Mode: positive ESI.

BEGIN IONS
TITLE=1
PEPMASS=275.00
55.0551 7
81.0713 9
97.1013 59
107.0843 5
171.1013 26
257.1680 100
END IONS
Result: No annotation. Eluted at 11.3 min.

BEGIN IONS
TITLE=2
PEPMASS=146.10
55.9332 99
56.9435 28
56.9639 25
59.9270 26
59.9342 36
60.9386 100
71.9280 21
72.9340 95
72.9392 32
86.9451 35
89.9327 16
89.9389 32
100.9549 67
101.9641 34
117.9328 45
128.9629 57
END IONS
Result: Likely inorganic or metal-containing ion. Estimated probability 0.80. Eluted at 11.2 min.

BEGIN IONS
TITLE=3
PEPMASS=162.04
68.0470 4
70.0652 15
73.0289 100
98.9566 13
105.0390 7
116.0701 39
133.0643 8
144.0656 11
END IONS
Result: Low-mass fragments fit 73.0289 C3H5O2+. Eluted at 11.3 min.

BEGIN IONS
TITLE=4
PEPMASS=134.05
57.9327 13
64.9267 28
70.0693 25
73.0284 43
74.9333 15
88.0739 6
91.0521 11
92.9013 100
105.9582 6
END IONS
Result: Likely inorganic or metal-containing ion. A better scan would help confirm this. Estimated probability 0.78. Eluted at 11.3 min.

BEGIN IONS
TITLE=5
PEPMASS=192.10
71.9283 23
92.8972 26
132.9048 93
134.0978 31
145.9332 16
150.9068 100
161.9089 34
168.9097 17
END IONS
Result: Likely inorganic or metal-containing ion. A better scan would help confirm this. Estimated probability 0.78. Eluted at 11.3 min.

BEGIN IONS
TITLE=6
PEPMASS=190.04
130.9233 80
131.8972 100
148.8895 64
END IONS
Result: Likely inorganic or metal-containing ion. A better scan would help confirm this. Estimated probability 0.78. Eluted at 11.3 min.

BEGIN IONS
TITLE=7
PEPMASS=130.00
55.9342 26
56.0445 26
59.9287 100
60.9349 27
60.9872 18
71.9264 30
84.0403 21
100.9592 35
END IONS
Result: Likely inorganic or metal-containing ion. Estimated probability 0.80. Eluted at 11.3 min.

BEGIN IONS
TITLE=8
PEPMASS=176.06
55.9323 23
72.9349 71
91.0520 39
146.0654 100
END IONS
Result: Likely inorganic or metal-containing ion. A better scan would help confirm this. Estimated probability 0.78. Eluted at 11.3 min.

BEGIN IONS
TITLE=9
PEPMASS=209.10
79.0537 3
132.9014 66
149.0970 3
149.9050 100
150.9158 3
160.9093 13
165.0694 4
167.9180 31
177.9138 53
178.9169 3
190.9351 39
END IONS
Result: Likely inorganic or metal-containing ion. Estimated probability 0.80. Eluted at 11.3 min.

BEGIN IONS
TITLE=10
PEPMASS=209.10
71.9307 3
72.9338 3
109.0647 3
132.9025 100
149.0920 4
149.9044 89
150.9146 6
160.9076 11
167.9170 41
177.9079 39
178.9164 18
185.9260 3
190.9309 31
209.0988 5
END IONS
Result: Likely inorganic or metal-containing ion. Estimated probability 0.80. The spectrum may be mixed. Eluted at 11.3 min.

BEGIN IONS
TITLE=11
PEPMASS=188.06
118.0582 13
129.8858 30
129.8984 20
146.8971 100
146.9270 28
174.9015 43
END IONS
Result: Likely inorganic or metal-containing ion. Estimated probability 0.80. Eluted at 11.3 min.

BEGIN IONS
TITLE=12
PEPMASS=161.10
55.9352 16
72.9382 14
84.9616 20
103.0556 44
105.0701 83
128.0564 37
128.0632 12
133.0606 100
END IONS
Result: Likely inorganic or metal-containing ion. A better scan would help confirm this. Estimated probability 0.78. Eluted at 11.2 min.

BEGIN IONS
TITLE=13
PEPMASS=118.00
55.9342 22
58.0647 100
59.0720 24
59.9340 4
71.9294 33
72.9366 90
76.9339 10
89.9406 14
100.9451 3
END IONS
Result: Likely inorganic or metal-containing ion. Estimated probability 0.80. Eluted at 11.3 min.

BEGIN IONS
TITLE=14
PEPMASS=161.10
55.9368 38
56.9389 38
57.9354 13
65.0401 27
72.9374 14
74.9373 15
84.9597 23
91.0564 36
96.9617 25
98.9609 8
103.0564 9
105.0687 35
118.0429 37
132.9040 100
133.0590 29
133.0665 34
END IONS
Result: Likely inorganic or metal-containing ion. A better scan would help confirm this. Estimated probability 0.78. Eluted at 11.3 min.

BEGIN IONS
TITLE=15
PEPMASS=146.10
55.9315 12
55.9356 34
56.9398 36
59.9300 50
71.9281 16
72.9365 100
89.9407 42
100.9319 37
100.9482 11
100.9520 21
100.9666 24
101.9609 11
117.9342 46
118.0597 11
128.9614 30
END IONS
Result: Likely inorganic or metal-containing ion. Estimated probability 0.80. Eluted at 11.3 min.

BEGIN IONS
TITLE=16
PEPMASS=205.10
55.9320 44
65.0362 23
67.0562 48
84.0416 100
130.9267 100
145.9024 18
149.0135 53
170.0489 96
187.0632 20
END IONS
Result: Likely inorganic or metal-containing ion. A better scan would help confirm this. Estimated probability 0.78. Eluted at 11.3 min.

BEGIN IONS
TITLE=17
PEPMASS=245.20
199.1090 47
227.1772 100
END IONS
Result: Likely inorganic or metal-containing ion. A better scan would help confirm this. Estimated probability 0.78. Eluted at 11.3 min.

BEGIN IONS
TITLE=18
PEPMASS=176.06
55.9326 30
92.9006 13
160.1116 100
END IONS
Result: Likely inorganic or metal-containing ion. A better scan would help confirm this. Estimated probability 0.78. Eluted at 11.3 min.

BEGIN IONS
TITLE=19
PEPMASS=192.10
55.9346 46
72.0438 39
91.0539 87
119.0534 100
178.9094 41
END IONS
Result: Likely inorganic or metal-containing ion. A better scan would help confirm this. Estimated probability 0.78. Eluted at 11.2 min.

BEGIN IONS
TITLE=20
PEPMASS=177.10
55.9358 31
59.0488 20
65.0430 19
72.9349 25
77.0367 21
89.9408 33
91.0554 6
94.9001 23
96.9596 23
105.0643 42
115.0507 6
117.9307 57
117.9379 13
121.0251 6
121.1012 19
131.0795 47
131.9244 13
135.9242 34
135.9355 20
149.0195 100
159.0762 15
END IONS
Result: Low-mass fragments fit 59.0488 C3H7O+. Eluted at 11.2 min.

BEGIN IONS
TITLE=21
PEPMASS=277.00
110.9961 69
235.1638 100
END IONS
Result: Likely inorganic or metal-containing ion. A better scan would help confirm this. Estimated probability 0.78. Eluted at 11.3 min.

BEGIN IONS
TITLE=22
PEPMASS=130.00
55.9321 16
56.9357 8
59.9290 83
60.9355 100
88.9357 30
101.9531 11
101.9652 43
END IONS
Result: Likely inorganic or metal-containing ion. A better scan would help confirm this. Estimated probability 0.78. Eluted at 11.3 min.

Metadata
Source: Mus musculus
Acquired on: ABI Sciex 5600 TripleTOF
Treatment: none (chow diet)
Genotype: wild type
Material: serum
Sample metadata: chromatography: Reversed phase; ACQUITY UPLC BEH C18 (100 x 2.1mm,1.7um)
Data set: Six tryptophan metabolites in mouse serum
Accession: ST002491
